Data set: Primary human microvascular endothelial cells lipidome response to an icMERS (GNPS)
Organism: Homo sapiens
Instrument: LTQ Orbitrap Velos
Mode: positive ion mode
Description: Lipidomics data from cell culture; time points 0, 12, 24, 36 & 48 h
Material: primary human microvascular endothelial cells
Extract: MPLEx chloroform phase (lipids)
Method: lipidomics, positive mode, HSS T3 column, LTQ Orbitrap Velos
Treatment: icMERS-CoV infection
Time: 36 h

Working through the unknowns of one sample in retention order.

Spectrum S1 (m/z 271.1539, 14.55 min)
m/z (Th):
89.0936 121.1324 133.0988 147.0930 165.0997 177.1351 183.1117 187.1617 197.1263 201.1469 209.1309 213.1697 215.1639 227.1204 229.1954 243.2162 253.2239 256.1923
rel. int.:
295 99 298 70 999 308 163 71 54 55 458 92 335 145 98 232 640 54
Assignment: The ion is C14H23O5+. A better scan would help confirm this. Some main peaks are unassigned, so the spectrum may be mixed.

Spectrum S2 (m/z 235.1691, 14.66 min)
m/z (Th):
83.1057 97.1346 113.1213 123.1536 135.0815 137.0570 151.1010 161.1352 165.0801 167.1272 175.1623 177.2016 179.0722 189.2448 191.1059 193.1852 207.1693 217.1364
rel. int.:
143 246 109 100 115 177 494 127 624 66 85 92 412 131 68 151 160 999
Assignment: Best ion formula, uncertain: C15H23O2+. A better scan would help confirm this. Some main peaks are unassigned, so the spectrum may be mixed.

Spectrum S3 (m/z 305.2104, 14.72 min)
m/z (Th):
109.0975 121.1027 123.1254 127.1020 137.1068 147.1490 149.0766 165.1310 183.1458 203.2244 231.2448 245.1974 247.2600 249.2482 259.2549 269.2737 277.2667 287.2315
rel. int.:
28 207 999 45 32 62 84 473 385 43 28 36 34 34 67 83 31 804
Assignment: The ion is C19H29O3+. A better scan would help confirm this. Some main peaks are unassigned, so the spectrum may be mixed.

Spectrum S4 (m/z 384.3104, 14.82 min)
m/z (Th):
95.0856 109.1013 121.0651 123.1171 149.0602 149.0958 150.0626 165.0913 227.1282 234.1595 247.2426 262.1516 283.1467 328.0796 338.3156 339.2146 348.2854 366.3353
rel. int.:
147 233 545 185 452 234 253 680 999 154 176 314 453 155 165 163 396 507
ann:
[C7H11+] [C8H13+] [C8H9O+] [C9H15+] [C9H9O2+] [C10H13O+] - [C10H13O2+] [C12H19O4+] - [C18H31+] - - - - - - -
Assignment: Best ion formula, uncertain: C22H42NO4+. Confidence 0.58.

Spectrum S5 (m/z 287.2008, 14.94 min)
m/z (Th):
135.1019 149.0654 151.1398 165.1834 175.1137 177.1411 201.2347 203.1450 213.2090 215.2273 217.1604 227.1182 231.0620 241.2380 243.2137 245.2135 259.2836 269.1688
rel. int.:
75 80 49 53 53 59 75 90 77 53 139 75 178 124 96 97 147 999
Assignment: The ion is C19H27O2+. A better scan would help confirm this. Some main peaks are unassigned, so the spectrum may be mixed.

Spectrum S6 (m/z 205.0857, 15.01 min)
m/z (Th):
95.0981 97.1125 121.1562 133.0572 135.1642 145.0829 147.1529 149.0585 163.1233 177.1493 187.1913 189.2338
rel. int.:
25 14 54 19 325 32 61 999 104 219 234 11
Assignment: Best ion formula, uncertain: C12H13O3+. A better scan would help confirm this.

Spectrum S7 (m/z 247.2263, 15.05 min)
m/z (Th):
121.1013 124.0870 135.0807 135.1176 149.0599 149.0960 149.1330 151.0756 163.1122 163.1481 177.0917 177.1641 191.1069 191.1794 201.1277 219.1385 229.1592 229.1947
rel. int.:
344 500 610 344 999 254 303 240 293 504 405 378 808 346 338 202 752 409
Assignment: Unknown.

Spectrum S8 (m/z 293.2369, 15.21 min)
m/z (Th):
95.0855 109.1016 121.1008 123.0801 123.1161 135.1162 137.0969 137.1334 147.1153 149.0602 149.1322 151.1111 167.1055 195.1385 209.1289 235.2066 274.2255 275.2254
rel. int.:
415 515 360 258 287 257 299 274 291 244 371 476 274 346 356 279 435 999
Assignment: Unknown.

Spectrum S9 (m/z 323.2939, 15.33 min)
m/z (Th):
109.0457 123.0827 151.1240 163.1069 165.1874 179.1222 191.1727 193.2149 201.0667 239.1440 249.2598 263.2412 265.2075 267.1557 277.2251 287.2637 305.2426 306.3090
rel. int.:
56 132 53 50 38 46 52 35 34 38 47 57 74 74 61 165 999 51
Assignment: The ion is C21H39O2+. A better scan would help confirm this. Some main peaks are unassigned, so the spectrum may be mixed.

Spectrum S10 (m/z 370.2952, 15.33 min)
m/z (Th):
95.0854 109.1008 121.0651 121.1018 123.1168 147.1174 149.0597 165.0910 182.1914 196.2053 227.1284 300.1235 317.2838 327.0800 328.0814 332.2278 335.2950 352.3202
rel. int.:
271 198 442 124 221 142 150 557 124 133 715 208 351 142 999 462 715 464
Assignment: Best ion formula, uncertain: C21H40NO4+. A better scan would help confirm this.

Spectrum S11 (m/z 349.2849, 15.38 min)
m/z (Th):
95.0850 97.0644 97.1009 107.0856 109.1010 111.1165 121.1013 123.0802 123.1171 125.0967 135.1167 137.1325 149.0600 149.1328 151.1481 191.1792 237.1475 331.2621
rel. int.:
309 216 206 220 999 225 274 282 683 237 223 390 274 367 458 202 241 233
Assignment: Candidate ion formulas, none certain: C21H37N2O2+ (score 0.47, explains 87%). Low-mass fragments fit 151.1481 C11H19+, 149.1328 C11H17+, 137.1325 C10H17+, 135.1167 C10H15+, 125.0967 C8H13O+, 123.1171 C9H15+, 121.1013 C9H13+, 111.1165 C8H15+, 109.1010 C8H13+, 107.0856 C8H11+, 97.1009 C7H13+, 95.0850 C7H11+.

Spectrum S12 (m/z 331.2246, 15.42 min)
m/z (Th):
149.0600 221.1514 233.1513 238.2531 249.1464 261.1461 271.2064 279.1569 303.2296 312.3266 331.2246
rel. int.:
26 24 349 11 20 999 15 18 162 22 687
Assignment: Candidate ion formulas, none certain: C19H32NaO3+ (score 0.19, explains 87%). Mass differences fit CO to 303.2296.

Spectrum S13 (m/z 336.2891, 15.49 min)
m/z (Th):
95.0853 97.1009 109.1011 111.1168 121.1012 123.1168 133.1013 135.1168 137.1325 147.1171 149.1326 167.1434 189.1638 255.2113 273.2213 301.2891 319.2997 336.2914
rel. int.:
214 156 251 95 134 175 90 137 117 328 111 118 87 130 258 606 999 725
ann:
[C7H11+] [C7H13+] [C8H13+] [C8H15+] [C9H13+] [C9H15+] [C10H13+] [C10H15+] [C10H17+] [C11H15+] [C11H17+] [C11H19O+] [C14H21+] [C19H27+ loss of C2H11NO2] [C19H29O+ loss of C2H9NO] - - [C21H38NO2+ precursor]
Assignment: The ion is C21H38NO2+. Confidence 0.93.

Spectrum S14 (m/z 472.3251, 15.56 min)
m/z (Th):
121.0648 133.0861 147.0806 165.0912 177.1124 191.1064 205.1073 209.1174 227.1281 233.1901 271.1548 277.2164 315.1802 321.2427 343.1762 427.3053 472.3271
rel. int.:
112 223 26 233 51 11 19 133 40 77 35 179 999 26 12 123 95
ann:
[C8H9O+] - - [C10H13O2+] - - - [C12H17O3+] [C12H19O4+] [C16H25O+] - [C18H29O2+] [C16H27O6+] - - [C24H43O6+ loss of CH3NO] [C25H46NO7+ precursor]
Assignment: Likely formula C25H42O7 ([M+NH4]+, ion C25H46NO7+). Class: Benzene and substituted derivatives. Confidence 0.90.
Ranked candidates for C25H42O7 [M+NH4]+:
- 0.19 CC(C)(C)CC(C)(C)c1ccc(OCCOCCOCCOCCOCCOC=O)cc1 (in silico)
- 0.03 CCCCCCCCOCCOCCOCCOCCOCCOc1ccc(C=O)cc1
- 0.78 something else

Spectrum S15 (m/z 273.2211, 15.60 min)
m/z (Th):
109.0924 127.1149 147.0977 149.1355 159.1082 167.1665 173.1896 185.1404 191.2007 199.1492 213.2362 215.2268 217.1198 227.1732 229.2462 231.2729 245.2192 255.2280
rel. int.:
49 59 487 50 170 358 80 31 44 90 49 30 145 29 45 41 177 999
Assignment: The ion is C19H29O+. A better scan would help confirm this. Some main peaks are unassigned, so the spectrum may be mixed.

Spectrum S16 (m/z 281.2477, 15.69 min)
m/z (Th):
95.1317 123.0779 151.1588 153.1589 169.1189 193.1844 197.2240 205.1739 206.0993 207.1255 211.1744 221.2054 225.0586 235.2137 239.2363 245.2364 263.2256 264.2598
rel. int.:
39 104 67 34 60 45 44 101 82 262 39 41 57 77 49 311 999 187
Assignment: The ion is C18H33O2+. A better scan would help confirm this. Some main peaks are unassigned, so the spectrum may be mixed.

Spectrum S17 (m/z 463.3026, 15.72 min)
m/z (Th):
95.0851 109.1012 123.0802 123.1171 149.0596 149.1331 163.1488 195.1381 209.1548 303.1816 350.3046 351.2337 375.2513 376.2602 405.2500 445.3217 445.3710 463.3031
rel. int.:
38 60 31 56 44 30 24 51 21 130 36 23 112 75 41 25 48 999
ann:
[C7H11+] [C8H13+] [C8H11O+] [C9H15+] [C9H9O2+] [C11H17+] [C12H19+] [C12H19O2+] - [C15H27O6+] - - [C21H36NaO4+ loss of C4H8O2] - - - - [C25H44NaO6+ precursor]
Assignment: Best ion formula, uncertain: C25H44NaO6+. Another ion of the same compound would help confirm this. Confidence 0.54.

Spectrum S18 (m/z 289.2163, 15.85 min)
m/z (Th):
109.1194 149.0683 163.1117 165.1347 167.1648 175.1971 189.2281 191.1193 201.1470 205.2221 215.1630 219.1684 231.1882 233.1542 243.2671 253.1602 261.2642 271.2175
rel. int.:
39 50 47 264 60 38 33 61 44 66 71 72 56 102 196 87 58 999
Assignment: The ion is C19H29O2+. A better scan would help confirm this. Some main peaks are unassigned, so the spectrum may be mixed.

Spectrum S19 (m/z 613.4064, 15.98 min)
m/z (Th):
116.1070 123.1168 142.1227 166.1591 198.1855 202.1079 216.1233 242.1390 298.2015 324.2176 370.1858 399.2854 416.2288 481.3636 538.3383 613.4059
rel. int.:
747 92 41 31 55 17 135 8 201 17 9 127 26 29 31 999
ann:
[C6H14NO+] [C9H15+] [C8H16NO+] [C11H20N+] [C12H24NO+] - [C10H18NO4+] - [C16H28NO4+] - - [C21H39N2O5+] - - [C29H48NO8+ loss of C3H9NO] [C32H57N2O9+ precursor]
Assignment: Likely formula C32H56N2O9 ([M+H]+, ion C32H57N2O9+). Confidence 0.76.

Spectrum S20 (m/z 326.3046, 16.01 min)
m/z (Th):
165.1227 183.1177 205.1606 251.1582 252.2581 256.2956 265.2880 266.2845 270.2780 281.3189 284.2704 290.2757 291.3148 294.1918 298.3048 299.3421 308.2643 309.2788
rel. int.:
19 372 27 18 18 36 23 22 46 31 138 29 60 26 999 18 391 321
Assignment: The ion is C20H40NO2+. Some main peaks are unassigned, so the spectrum may be mixed.

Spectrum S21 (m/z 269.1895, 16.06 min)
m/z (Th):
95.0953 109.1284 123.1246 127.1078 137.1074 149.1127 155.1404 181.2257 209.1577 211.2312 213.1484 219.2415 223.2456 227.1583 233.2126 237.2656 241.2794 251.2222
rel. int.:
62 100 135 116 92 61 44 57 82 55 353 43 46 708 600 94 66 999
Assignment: The ion is C19H25O+. A better scan would help confirm this. Some main peaks are unassigned, so the spectrum may be mixed.

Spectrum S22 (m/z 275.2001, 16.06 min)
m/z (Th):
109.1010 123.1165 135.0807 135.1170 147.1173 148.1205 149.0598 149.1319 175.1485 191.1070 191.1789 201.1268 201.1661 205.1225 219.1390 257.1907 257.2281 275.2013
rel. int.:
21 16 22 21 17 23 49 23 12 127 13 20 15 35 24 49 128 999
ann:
[C8H13+] [C9H15+] [C9H11O+] [C10H15+] [C11H15+] - [C9H9O2+] [C11H17+] [C13H19+] [C12H15O2+ loss of C6H12] [C14H23+ loss of C4H4O2] [C14H17O+ loss of C4H10O] - [C13H17O2+ loss of C5H10] [C14H19O2+ loss of C4H8] [C18H25O+ loss of H2O] - [C18H27O2+ precursor]
Assignment: Likely formula C18H26O2 ([M+H]+, ion C18H27O2+). Confidence 0.84.

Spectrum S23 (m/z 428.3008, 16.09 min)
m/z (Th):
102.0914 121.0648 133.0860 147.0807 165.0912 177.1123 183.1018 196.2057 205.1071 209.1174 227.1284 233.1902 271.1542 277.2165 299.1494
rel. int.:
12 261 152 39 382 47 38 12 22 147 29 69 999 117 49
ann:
- [C8H9O+] - - [C10H13O2+] - - - - [C12H17O3+] - [C16H25O+] [C14H23O5+] [C18H29O2+] [C15H23O6+]
Assignment: Likely formula C23H38O6 ([M+NH4]+, ion C23H42NO6+). Class: Benzene and substituted derivatives. Confidence 0.89.
Ranked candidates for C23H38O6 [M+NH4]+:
- 0.19 CC(C)(C)CC(C)(C)c1ccc(OCCOCCOCCOCCOC=O)cc1 (in silico)
- 0.81 something else

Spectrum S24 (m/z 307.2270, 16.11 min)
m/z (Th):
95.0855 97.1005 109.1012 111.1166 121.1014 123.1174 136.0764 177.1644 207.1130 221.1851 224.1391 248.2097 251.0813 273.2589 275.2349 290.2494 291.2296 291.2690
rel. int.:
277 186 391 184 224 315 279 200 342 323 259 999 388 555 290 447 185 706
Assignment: The ion is C19H31O3+. A better scan would help confirm this.

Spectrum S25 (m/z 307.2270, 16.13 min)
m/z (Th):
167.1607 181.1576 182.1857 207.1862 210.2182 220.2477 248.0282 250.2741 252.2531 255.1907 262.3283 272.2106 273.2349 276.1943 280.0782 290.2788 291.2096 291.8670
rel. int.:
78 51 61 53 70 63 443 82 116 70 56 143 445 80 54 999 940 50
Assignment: The ion is C19H31O3+. A better scan would help confirm this. Some main peaks are unassigned, so the spectrum may be mixed.
